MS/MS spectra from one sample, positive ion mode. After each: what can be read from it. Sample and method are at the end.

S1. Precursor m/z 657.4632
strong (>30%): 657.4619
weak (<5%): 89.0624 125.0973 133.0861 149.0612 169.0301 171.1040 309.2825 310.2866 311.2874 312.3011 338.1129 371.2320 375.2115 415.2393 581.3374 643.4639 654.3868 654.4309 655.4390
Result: Tentative composition C34H66NaO10+. This scan alone may not settle the call. Eluted at 511 s.

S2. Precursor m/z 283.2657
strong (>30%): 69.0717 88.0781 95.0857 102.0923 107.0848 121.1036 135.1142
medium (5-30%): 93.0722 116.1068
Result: C18H35O2+; most likely C18H34O2 as [M+H]+. No structure assigned. Class: Fatty Acyls. Eluted at 513 s.
Peak formulas, by exact mass: 69.0717 C5H9+; 95.0857 C7H11+; 107.0848 C8H11+; 121.1036 C9H13+

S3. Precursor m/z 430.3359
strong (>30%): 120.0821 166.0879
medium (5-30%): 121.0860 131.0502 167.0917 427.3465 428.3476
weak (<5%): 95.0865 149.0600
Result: C27H44NO3+; most likely C27H43NO3 as [M+H]+. No structure assigned. This scan alone may not settle the call. Eluted at 510 s.
Peak formulas, by exact mass: 95.0865 C7H11+; 120.0821 C8H10N+; 131.0502 C9H7O+; 149.0600 C9H9O2+; 166.0879 C9H12NO2+

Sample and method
Species: Homo sapiens
MS platform: maXis
Preparation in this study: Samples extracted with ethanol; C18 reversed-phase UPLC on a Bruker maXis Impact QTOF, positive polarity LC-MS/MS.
Clinical group: healthy late preterm infant
Method: C18 RP-UPLC maXis Impact positive mode
Material: feces
Tags: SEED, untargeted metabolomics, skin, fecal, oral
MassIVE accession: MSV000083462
